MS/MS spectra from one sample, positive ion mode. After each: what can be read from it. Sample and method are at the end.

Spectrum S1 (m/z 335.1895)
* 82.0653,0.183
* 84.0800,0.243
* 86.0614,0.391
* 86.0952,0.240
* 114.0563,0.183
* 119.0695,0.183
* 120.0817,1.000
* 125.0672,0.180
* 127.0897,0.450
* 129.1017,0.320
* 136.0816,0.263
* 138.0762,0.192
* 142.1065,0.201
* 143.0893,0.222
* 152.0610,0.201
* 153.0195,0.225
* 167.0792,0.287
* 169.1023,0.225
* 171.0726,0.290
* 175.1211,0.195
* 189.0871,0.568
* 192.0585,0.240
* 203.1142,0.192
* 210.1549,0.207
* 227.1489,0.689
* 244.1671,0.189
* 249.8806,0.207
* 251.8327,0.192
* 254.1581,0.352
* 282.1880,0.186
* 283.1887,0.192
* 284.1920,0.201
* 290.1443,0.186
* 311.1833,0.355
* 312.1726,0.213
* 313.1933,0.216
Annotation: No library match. Formula: undetermined. By mass alone: 120.0817 C8H10N+, 119.0695 C5H11O3+, 86.0952 C5H12N+, 84.0800 C5H10N+, 82.0653 C5H8N+. Possible markers: 120.0817 (phenylalanine immonium), 86.0952 (leucine or isoleucine immonium), 84.0800 (lysine or pipecolate immonium). Retention time: 2.8 min.

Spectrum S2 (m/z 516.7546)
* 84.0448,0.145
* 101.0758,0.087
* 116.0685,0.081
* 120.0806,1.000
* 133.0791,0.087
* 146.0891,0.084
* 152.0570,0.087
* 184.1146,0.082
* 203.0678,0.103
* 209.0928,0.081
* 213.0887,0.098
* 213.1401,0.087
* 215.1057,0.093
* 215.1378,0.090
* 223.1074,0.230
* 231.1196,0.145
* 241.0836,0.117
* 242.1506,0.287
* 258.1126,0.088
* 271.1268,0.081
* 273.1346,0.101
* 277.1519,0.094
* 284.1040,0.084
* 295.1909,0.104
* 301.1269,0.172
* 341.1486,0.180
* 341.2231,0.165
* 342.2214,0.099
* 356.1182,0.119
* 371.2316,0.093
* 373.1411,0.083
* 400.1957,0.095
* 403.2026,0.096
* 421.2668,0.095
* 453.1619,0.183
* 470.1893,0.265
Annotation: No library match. Formula: undetermined. By mass alone: 120.0806 C8H10N+, 84.0448 C4H6NO+. Possible markers: 120.0806 (phenylalanine immonium). Retention time: 3.6 min.

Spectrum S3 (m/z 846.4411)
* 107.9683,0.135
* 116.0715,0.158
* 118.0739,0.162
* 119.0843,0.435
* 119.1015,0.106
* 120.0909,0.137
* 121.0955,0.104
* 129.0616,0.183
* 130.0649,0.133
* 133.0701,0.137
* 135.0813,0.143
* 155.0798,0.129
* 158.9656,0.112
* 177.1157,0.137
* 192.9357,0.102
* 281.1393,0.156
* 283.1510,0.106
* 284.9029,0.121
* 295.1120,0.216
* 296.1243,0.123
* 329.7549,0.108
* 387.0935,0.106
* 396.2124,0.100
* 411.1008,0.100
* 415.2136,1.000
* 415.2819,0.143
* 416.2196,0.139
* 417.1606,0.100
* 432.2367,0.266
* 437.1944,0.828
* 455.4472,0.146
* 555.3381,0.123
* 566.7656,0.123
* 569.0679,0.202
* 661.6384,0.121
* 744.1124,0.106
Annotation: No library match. Formula: undetermined. By mass alone: 135.0813 C9H11O+, 130.0649 C9H8N+, 116.0715 C5H10NO2+. Retention time: 5.7 min.

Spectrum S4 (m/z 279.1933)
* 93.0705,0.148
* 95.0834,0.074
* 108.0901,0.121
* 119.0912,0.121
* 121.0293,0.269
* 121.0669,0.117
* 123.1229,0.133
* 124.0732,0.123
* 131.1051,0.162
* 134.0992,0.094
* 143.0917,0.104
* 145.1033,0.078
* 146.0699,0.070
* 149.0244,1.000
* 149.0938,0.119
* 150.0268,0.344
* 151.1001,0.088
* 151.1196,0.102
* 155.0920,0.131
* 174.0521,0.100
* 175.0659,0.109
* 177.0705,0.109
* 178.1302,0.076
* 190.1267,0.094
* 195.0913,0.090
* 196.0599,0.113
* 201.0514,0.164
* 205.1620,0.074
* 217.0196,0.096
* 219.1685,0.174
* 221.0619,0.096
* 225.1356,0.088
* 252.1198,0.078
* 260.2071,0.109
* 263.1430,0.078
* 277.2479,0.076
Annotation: Ion formula probably C17H27O3+. This scan alone may not settle the call. Much of the strong signal is not assigned to this ion. Retention time: 6.7 min.

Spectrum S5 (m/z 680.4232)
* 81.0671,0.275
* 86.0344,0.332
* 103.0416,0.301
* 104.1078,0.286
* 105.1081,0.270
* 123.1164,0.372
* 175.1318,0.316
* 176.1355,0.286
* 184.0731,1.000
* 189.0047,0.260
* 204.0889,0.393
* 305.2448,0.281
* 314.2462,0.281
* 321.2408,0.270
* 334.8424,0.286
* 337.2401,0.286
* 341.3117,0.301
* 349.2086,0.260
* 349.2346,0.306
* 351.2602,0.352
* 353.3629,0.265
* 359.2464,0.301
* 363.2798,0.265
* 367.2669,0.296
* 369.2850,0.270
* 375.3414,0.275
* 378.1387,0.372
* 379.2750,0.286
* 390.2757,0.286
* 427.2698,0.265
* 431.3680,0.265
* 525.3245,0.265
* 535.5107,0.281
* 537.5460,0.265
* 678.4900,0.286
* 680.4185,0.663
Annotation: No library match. Formula: undetermined. By mass alone: 123.1164 C9H15+, 104.1078 C5H14NO+. Possible markers: 104.1078 (choline). Retention time: 8.6 min.

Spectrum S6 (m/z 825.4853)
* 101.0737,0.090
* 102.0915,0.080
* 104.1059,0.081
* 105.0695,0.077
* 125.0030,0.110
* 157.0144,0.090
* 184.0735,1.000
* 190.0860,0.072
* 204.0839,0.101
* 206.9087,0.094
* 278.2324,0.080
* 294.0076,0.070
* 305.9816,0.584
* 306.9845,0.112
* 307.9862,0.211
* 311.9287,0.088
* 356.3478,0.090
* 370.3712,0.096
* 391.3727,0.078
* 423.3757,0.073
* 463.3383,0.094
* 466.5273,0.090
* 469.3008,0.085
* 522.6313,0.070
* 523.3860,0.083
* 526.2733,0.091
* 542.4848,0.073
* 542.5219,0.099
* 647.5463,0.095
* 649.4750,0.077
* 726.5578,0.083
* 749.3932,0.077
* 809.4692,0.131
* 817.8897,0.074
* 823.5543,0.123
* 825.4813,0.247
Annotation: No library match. Formula: undetermined. By mass alone: 105.0695 C8H9+, 104.1059 C5H14NO+. Retention time: 9.2 min.

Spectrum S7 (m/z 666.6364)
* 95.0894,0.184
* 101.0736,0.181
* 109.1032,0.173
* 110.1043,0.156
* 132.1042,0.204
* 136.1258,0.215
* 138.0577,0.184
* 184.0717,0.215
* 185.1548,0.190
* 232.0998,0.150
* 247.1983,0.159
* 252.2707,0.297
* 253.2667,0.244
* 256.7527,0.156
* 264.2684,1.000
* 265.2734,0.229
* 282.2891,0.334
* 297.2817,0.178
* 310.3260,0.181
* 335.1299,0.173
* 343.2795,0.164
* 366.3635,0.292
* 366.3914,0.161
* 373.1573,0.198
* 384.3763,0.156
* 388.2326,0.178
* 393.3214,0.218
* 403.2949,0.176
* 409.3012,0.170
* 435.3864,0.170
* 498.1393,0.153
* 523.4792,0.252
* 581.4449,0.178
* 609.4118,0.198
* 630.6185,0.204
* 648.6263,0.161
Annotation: Ion formula probably C42H84NO4+. Much of the strong signal is not assigned to this ion. Retention time: 9.6 min.

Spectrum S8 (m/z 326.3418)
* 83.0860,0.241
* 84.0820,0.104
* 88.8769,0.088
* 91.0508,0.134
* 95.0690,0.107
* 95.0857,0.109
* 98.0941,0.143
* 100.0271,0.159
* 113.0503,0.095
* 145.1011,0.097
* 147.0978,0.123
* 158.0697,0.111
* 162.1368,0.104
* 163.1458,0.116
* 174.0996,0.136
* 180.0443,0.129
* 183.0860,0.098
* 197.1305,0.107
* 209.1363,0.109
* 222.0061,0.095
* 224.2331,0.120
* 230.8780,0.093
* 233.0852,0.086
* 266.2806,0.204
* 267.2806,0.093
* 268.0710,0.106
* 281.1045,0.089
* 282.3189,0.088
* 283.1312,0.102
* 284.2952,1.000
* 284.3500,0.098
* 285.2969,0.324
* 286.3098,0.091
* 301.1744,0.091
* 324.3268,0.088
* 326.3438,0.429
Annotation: Ion formula probably C21H44NO+. Much of the strong signal is not assigned to this ion. Retention time: 10.1 min.

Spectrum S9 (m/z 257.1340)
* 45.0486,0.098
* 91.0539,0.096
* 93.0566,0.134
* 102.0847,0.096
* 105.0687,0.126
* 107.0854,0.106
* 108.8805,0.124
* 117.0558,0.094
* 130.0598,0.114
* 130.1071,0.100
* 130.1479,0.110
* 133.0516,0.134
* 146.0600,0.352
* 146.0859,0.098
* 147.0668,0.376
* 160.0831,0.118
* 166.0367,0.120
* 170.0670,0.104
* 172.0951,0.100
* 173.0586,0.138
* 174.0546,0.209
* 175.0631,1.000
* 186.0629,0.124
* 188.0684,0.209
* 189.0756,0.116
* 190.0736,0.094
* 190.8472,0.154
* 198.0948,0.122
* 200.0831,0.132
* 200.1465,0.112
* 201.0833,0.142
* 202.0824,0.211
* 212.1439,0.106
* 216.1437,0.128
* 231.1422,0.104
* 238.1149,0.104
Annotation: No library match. Formula: undetermined. By mass alone: 107.0854 C8H11+, 91.0539 C7H7+. Retention time: 12.3 min.

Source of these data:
Organism: Pseudomonas aeruginosa
Mass spectrometer: maXis
Study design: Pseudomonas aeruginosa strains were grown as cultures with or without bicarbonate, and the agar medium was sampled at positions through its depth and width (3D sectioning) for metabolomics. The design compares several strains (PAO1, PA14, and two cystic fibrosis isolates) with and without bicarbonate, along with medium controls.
Treatment: no bicarbonate (control)
Strain: PACF09
Project: Bicarbonate and Pseudomonas 3D
